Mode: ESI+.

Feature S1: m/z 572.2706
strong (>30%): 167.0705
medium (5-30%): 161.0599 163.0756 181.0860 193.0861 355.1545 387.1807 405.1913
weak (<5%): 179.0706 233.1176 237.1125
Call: Tentatively Ssioriside, COc1cc(CC(CO)C(COC2OCC(O)C(O)C2O)Cc2cc(OC)c(O)c(OC)c2)cc(OC)c1O or a related isomer (C27H38O12, [M+NH4]+). Likely class: Lignan glycosides. RT = 173 s.
Peak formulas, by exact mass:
  m/z 161.0599 C10H9O2+
  m/z 163.0756 C10H11O2+
  m/z 167.0705 C9H11O3+
  m/z 179.0706 C10H11O3+
  m/z 181.0860 C10H13O3+
  m/z 193.0861 C11H13O3+
  m/z 233.1176 C14H17O3+
  m/z 237.1125 C13H17O4+
  m/z 405.1913 C22H29O7+
Candidates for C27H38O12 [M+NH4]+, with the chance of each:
  Ssioriside, COc1cc(CC(CO)C(COC2OCC(O)C(O)C2O)Cc2cc(OC)c(O)c(OC)c2)cc(OC)c1O 0.69
  not listed 0.31

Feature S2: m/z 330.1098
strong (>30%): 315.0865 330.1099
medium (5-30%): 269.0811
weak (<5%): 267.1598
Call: Reads as metal adduct ion. RT = 176 s

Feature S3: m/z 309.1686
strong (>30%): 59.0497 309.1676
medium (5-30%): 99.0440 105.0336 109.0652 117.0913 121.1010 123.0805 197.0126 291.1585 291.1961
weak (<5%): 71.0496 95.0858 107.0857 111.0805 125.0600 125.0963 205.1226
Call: Formula candidates: C12H26ClN4O3+, score 0.09. Mass differences fit H2O to 291.1585. Small ions: 125.0963 C8H13O+, 125.0600 C7H9O2+, 123.0805 C8H11O+, 121.1010 C9H13+, 117.0913 C6H13O2+, 111.0805 C7H11O+, 109.0652 C7H9O+, 107.0857 C8H11+, 99.0440 C5H7O2+, 95.0858 C7H11+, 71.0496 C4H7O+, 59.0497 C3H7O+. RT = 183 s

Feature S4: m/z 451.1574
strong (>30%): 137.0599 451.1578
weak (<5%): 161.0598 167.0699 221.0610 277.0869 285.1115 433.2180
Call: Best ion formula, uncertain: C20H28NaO10+. A better scan would help confirm this. RT = 172 s.
Peak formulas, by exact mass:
  m/z 137.0599 C8H9O2+
  m/z 161.0598 C10H9O2+
  m/z 167.0699 C9H11O3+
  m/z 277.0869 C18H13O3+
  m/z 285.1115 C17H17O4+
  m/z 451.1578 precursor

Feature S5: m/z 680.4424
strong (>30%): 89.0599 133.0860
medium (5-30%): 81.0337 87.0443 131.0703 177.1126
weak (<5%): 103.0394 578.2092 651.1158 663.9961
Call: Likely formula C30H62O15 ([M+NH4]+, ion C30H66NO15+). Likely class: Organooxygen compounds. RT = 171 s.
Peak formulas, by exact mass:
  m/z 81.0337 C5H5O+
  m/z 87.0443 C4H7O2+
  m/z 89.0599 C4H9O2+
  m/z 103.0394 C4H7O3+
  m/z 131.0703 C6H11O3+
  m/z 133.0860 C6H13O3+
  m/z 177.1126 C8H17O4+
Candidates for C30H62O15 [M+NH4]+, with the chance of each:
  CCOCCOCCOCCOCCOCCOCCOCCOCCOCCOCCOCCOCCOCCOCCO 0.43
  OCCOCCOCCOCCOCCOCCOCCCCOCCOCCOCCOCCOCCOCCOCCO 0.17
  not listed 0.40

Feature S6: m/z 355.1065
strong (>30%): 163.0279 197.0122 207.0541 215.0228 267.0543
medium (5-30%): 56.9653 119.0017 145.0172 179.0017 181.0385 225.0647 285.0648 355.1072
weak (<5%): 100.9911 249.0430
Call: Reads as metal adduct ion. RT = 184 s

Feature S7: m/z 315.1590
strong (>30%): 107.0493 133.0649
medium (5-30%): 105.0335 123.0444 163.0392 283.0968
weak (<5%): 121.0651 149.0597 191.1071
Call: Tentatively Platyphyllonol, O=C(CCc1ccc(O)cc1)CC(O)CCc1ccc(O)cc1 or a related isomer (C19H22O4, [M+H]+). RT = 184 s.
Peak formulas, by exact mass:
  m/z 105.0335 C7H5O+
  m/z 107.0493 C7H7O+
  m/z 121.0651 C8H9O+
  m/z 123.0444 C7H7O2+
  m/z 133.0649 C9H9O+
  m/z 149.0597 C9H9O2+
  m/z 163.0392 C9H7O3+
  m/z 191.1071 C12H15O2+
Candidates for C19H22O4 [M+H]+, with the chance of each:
  Platyphyllonol, O=C(CCc1ccc(O)cc1)CC(O)CCc1ccc(O)cc1 0.06
  7-(3,4-dihydroxyphenyl)-1-(4-hydroxyphenyl)heptan-3-one, O=C(CCCCc1ccc(O)c(O)c1)CCc1ccc(O)cc1 0.06
  not listed 0.88

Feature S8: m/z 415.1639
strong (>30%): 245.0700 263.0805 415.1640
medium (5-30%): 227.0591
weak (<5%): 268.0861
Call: Not annotated. RT = 176 s

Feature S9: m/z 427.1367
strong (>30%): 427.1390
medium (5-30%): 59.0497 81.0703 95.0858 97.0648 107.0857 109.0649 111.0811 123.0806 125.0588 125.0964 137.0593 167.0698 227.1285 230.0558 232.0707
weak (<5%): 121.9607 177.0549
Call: Best ion formula, uncertain: C21H24NaO8+. RT = 193 s.
Peak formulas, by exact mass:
  m/z 59.0497 C3H7O+
  m/z 81.0703 C6H9+
  m/z 95.0858 C7H11+
  m/z 97.0648 C6H9O+
  m/z 107.0857 C8H11+
  m/z 109.0649 C7H9O+
  m/z 111.0811 C7H11O+
  m/z 123.0806 C8H11O+
  m/z 125.0964 C8H13O+
  m/z 137.0593 C8H9O2+
  m/z 167.0698 C9H11O3+
  m/z 177.0549 C10H9O3+
  m/z 227.1285 C12H19O4+
  m/z 230.0558 C11H11NaO4+•
  m/z 232.0707 C11H13NaO4+•
  m/z 427.1390 precursor

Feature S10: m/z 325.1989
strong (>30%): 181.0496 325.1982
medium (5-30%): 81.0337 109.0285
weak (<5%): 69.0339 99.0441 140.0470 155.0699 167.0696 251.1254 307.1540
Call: Best ion formula, uncertain: C16H30NaO5+. A better scan would help confirm this. RT = 166 s

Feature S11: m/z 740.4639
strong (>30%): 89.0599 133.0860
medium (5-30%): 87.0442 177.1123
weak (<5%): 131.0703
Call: Likely HO-PEG16-OH, OCCOCCOCCOCCOCCOCCOCCOCCOCCOCCOCCOCCOCCOCCOCCOCCO (C32H66O17, [M+NH4]+). Likely class: Organooxygen compounds. RT = 177 s.
Peak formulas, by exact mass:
  m/z 87.0442 C4H7O2+
  m/z 89.0599 C4H9O2+ (*CCOCCO)
  m/z 131.0703 C6H11O3+
  m/z 133.0860 C6H13O3+ (*CCOCCOCCO)
  m/z 177.1123 C8H17O4+ (*CCOCCOCCOCCO)
Candidates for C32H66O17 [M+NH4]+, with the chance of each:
  HO-PEG16-OH, OCCOCCOCCOCCOCCOCCOCCOCCOCCOCCOCCOCCOCCOCCOCCOCCO 0.84
  not listed 0.16

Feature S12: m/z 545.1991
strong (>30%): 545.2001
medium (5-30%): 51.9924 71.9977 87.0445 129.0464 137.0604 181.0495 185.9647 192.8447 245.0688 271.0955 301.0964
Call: Best ion formula, uncertain: C26H34NaO11+. RT = 169 s

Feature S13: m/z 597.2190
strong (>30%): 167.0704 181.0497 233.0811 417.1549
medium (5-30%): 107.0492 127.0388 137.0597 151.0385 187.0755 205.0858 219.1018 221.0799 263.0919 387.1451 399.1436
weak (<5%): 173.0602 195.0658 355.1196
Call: Tentatively COc1cc(C(=O)C2COC(c3cc(OC)c(OC4OC(CO)C(O)C(O)C4O)c(OC)c3)C2CO)cc(OC)c1O or a related isomer (C28H36O14, [M+H]+). Likely class: Lignan glycosides. RT = 165 s.
Peak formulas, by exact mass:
  m/z 107.0492 C7H7O+
  m/z 127.0388 C6H7O3+
  m/z 137.0597 C8H9O2+
  m/z 151.0385 C8H7O3+
  m/z 167.0704 C9H11O3+
  m/z 173.0602 C11H9O2+
  m/z 181.0497 C9H9O4+
  m/z 187.0755 C12H11O2+
  m/z 195.0658 C10H11O4+
  m/z 205.0858 C12H13O3+
  m/z 219.1018 C13H15O3+
  m/z 233.0811 C13H13O4+
  m/z 263.0919 C14H15O5+
  m/z 387.1451 C21H23O7+
  m/z 399.1436 C22H23O7+
  m/z 417.1549 C22H25O8+

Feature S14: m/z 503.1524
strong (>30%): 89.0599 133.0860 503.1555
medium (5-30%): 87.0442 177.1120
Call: Best ion formula, uncertain: C23H28NaO11+. A better scan would help confirm this. RT = 169 s.
Peak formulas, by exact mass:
  m/z 87.0442 C4H7O2+
  m/z 89.0599 C4H9O2+
  m/z 133.0860 C6H13O3+
  m/z 177.1120 C8H17O4+
  m/z 503.1555 precursor

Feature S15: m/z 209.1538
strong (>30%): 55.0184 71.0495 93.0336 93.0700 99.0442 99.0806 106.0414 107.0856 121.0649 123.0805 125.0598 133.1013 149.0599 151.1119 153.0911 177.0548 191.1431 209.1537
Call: Likely formula C13H20O2 ([M+H]+, ion C13H21O2+). RT = 195 s.
Peak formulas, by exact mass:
  m/z 55.0184 C3H3O+
  m/z 71.0495 C4H7O+
  m/z 93.0336 C6H5O+
  m/z 93.0700 C7H9+
  m/z 99.0442 C5H7O2+
  m/z 99.0806 C6H11O+
  m/z 106.0414 C7H6O+•
  m/z 107.0856 C8H11+
  m/z 121.0649 C8H9O+ (C5H12O lost)
  m/z 123.0805 C8H11O+ (C5H10O lost)
  m/z 125.0598 C7H9O2+ (C6H12 lost)
  m/z 133.1013 C10H13+ (C3H8O2 lost)
  m/z 151.1119 C10H15O+ (C3H6O lost)
  m/z 153.0911 C9H13O2+ (C4H8 lost)
  m/z 191.1431 C13H19O+ (H2O lost)
  m/z 209.1537 precursor

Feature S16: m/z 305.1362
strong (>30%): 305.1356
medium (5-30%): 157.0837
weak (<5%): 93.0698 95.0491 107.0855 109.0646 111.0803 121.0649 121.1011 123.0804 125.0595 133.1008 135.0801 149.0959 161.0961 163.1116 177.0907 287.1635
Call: Likely formula C15H22O5 ([M+Na]+, ion C15H22NaO5+). RT = 186 s.
Peak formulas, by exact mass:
  m/z 93.0698 C7H9+
  m/z 95.0491 C6H7O+
  m/z 107.0855 C8H11+
  m/z 109.0646 C7H9O+
  m/z 111.0803 C7H11O+
  m/z 121.0649 C8H9O+
  m/z 121.1011 C9H13+
  m/z 123.0804 C8H11O+
  m/z 125.0595 C7H9O2+
  m/z 133.1008 C10H13+
  m/z 135.0801 C9H11O+
  m/z 149.0959 C10H13O+
  m/z 157.0837 C6H14NaO3+
  m/z 161.0961 C11H13O+
  m/z 163.1116 C11H15O+
  m/z 177.0907 C11H13O2+
  m/z 305.1356 precursor

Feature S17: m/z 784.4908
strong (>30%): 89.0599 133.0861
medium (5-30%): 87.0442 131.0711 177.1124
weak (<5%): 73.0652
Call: Likely HO-PEG17-OH, OCCOCCOCCOCCOCCOCCOCCOCCOCCOCCOCCOCCOCCOCCOCCOCCOCCO (C34H70O18, [M+NH4]+). Likely class: Organooxygen compounds. RT = 181 s.
Peak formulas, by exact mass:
  m/z 73.0652 C4H9O+
  m/z 87.0442 C4H7O2+
  m/z 89.0599 C4H9O2+ (*CCOCCO)
  m/z 131.0711 C6H11O3+
  m/z 133.0861 C6H13O3+ (*CCOCCOCCO)
  m/z 177.1124 C8H17O4+ (*CCOCCOCCOCCO)
Candidates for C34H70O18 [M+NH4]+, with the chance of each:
  HO-PEG17-OH, OCCOCCOCCOCCOCCOCCOCCOCCOCCOCCOCCOCCOCCOCCOCCOCCOCCO 0.86
  not listed 0.14

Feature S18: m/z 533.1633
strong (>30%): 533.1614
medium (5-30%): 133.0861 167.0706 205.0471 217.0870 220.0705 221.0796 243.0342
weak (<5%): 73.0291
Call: Best ion formula, uncertain: C24H30NaO12+. RT = 166 s.
Peak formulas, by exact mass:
  m/z 73.0291 C3H5O2+
  m/z 133.0861 C6H13O3+
  m/z 167.0706 C9H11O3+
  m/z 205.0471 C9H10NaO4+
  m/z 217.0870 C13H13O3+
  m/z 220.0705 C10H13NaO4+•
  m/z 221.0796 C10H14NaO4+
  m/z 243.0342 C6H11O10+
  m/z 533.1614 precursor
Candidates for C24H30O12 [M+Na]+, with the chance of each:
  plumerubroside, COc1cc(OC2OC(CO)C(O)C(O)C2O)c2c(c1)OC(c1cc(OC)c(O)c(OC)c1)C(O)C2 0.19
  COc1cc(C2Oc3cc(OC4OC(CO)C(O)C(O)C4O)cc(OC)c3CC2O)cc(OC)c1O 0.05
  not listed 0.76

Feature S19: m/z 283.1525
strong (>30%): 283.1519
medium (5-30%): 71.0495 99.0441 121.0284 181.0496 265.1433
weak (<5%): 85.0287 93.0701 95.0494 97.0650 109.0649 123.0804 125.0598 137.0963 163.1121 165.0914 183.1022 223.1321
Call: Mass differences fit C2H4O2 to 223.1321. Small ions: 165.0914 C10H13O2+, 163.1121 C11H15O+, 137.0963 C9H13O+, 125.0598 C7H9O2+, 123.0804 C8H11O+, 109.0649 C7H9O+, 99.0441 C5H7O2+, 97.0650 C6H9O+, 95.0494 C6H7O+, 93.0701 C7H9+, 85.0287 C4H5O2+, 71.0495 C4H7O+. RT = 174 s

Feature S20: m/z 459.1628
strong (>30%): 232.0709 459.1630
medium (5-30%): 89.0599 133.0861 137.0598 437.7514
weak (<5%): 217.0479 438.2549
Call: [M+Na]+ of C22H28O9; best candidate, uncertain: COc1cc(C(O)C(CO)Oc2c(OC)cc(C=CCO)cc2OC)cc(OC)c1O. RT = 178 s.
Peak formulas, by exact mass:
  m/z 89.0599 C4H9O2+
  m/z 133.0861 C6H13O3+
  m/z 137.0598 C8H9O2+
  m/z 217.0479 C10H10NaO4+
  m/z 232.0709 C11H13NaO4+•
  m/z 459.1630 precursor
Candidates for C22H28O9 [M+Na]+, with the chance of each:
  COc1cc(C(O)C(CO)Oc2c(OC)cc(C=CCO)cc2OC)cc(OC)c1O 0.51
  not listed 0.49

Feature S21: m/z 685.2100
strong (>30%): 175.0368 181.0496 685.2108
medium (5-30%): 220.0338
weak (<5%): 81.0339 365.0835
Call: Likely formula C32H38O15 ([M+Na]+, ion C32H38NaO15+). RT = 164 s.
Peak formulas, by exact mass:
  m/z 81.0339 C5H5O+
  m/z 175.0368 C8H8NaO3+
  m/z 181.0496 C9H9O4+
  m/z 365.0835 C15H18NaO9+
  m/z 685.2108 precursor

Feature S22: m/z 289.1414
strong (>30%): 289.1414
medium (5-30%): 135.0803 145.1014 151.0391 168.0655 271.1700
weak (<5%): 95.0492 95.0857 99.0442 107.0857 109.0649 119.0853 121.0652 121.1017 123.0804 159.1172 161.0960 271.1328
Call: Likely formula C15H22O4 ([M+Na]+, ion C15H22NaO4+). A better scan would help confirm this. RT = 187 s.
Peak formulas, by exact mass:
  m/z 95.0492 C6H7O+
  m/z 95.0857 C7H11+
  m/z 99.0442 C5H7O2+
  m/z 107.0857 C8H11+
  m/z 109.0649 C7H9O+
  m/z 119.0853 C9H11+
  m/z 121.0652 C8H9O+
  m/z 121.1017 C9H13+
  m/z 123.0804 C8H11O+
  m/z 135.0803 C9H11O+
  m/z 145.1014 C11H13+
  m/z 151.0391 C8H7O3+
  m/z 159.1172 C12H15+
  m/z 161.0960 C11H13O+
  m/z 289.1414 precursor

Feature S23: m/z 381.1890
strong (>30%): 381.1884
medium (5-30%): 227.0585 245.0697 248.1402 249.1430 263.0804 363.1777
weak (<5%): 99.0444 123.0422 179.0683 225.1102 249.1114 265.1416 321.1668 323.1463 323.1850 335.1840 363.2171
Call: Best ion formula, uncertain: C18H30NaO7+. A better scan would help confirm this. RT = 174 s

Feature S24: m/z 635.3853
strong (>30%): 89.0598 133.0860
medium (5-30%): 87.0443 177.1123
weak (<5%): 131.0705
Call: Likely HO-PEG14-OH, OCCOCCOCCOCCOCCOCCOCCOCCOCCOCCOCCOCCOCCOCCO (C28H58O15, [M+H]+). Likely class: Organooxygen compounds. RT = 171 s.
Peak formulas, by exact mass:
  m/z 87.0443 C4H7O2+
  m/z 89.0598 C4H9O2+ (*CCOCCO)
  m/z 131.0705 C6H11O3+
  m/z 133.0860 C6H13O3+ (*CCOCCOCCO)
  m/z 177.1123 C8H17O4+ (*CCOCCOCCOCCO)
Candidates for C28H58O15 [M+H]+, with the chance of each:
  HO-PEG14-OH, OCCOCCOCCOCCOCCOCCOCCOCCOCCOCCOCCOCCOCCOCCO 0.83
  not listed 0.17

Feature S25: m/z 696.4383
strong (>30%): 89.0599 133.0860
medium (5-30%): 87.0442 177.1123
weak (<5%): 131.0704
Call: Likely HO-PEG15-OH, OCCOCCOCCOCCOCCOCCOCCOCCOCCOCCOCCOCCOCCOCCOCCO (C30H62O16, [M+NH4]+). Likely class: Organooxygen compounds. RT = 173 s.
Peak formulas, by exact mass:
  m/z 87.0442 C4H7O2+
  m/z 89.0599 C4H9O2+ (*CCOCCO)
  m/z 131.0704 C6H11O3+
  m/z 133.0860 C6H13O3+ (*CCOCCOCCO)
  m/z 177.1123 C8H17O4+ (*CCOCCOCCOCCO)
Candidates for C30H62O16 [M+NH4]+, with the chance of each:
  HO-PEG15-OH, OCCOCCOCCOCCOCCOCCOCCOCCOCCOCCOCCOCCOCCOCCOCCO 0.89
  not listed 0.11

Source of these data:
Sample origin: Homo sapiens
Mass spectrometer: Q Exactive
Preparation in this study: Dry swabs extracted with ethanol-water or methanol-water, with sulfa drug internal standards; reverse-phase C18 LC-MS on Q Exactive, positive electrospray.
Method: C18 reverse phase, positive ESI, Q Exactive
Time: day 6
Material: saliva swab
Clinical group: Staphylococcus aureus device infection
Extract: methanol-water (4:1)
Treatment: bacteriophage therapy with antibiotics
Title: Bacteriophage
MassIVE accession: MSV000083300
